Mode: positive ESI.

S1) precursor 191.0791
92.059:9 110.950:9 114.865:9 118.054:9 119.059:17[C7H7N2+ from *c1nc2ccccc2[nH]1] 131.061:100[C8H7N2+ from *Cc1nc2ccccc2[nH]1] 132.066:24 133.078:9[C8H9N2+ from *Cc1nc2ccccc2[nH]1] 143.061:11[C9H7N2+] 145.077:62[C9H9N2+] 146.083:17 147.091:8[C9H11N2+] 158.082:9 159.093:17 160.111:9 161.108:48 173.074:46 173.112:11
-> C10H10N2O2, seen as [M+H]+; assigned to Procodazole, O=C(O)CCc1nc2ccccc2[nH]1. This scan alone may not settle the call. (p = 0.91). Elutes at 0.8 min.
Candidates for C10H10N2O2 [M+H]+, with the chance of each: Procodazole, O=C(O)CCc1nc2ccccc2[nH]1: 0.91 | not listed: 0.09

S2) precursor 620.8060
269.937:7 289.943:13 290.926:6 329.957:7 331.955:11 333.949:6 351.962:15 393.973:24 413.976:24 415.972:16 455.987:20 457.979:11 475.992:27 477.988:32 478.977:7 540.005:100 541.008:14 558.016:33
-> Reads as inorganic or metal-containing ion. (p = 0.80). Elutes at 1.5 min.

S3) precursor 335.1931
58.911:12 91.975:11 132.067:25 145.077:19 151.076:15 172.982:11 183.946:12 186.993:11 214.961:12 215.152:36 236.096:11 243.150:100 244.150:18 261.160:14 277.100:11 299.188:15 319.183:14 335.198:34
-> Candidate ion formulas, none certain: C18H27N2O4+ (49% of fragment height). Elutes at 3.3 min.

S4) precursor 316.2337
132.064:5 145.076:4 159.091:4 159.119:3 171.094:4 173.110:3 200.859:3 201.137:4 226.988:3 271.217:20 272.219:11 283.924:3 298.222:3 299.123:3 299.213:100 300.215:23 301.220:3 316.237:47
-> Candidate ion formulas, none certain: C19H30N3O+ (40% of fragment height). Elutes at 4.1 min.

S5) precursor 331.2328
91.053:10[C7H7+] 105.034:14[C7H5O+] 145.077:26[C9H9N2+] 151.957:13 176.105:11[C11H14NO+] 181.027:10 201.104:13[C12H13N2O+] 201.141:12 213.884:10 248.097:11 259.132:11 285.232:20[C19H29N2+] 313.183:13 313.227:100[C20H29N2O+] 313.274:11 314.235:12 329.273:13 331.237:46[C20H31N2O2+ (precursor)]
-> Tentative composition C20H31N2O2+. This scan alone may not settle the call. (p = 0.82). Elutes at 4.9 min.

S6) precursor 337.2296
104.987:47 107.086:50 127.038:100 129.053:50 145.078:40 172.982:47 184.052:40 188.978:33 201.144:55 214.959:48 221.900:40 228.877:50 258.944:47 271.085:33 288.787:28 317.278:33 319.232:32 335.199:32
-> Tentative composition C18H34NaO4+. Another ion of the same compound would help confirm this. Elutes at 6.3 min.

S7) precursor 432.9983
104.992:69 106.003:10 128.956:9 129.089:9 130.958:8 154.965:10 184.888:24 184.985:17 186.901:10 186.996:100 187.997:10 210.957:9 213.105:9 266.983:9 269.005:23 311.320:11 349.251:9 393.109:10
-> Probably not a sample metabolite as such: salt cluster ion, C10H15O10Na6+. This scan alone may not settle the call. (p = 0.55). Elutes at 9.1 min.

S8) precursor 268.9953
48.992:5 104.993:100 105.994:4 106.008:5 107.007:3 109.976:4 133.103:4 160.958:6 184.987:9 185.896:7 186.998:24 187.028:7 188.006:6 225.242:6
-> Probably not a sample metabolite as such: salt cluster ion, C6H9O6Na4+. (p = 0.97). Elutes at 10.5 min.

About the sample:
MS platform: impact
Extract: C18 solid-phase filter
Material: sea surface water
Method: injection 20 uL
Study: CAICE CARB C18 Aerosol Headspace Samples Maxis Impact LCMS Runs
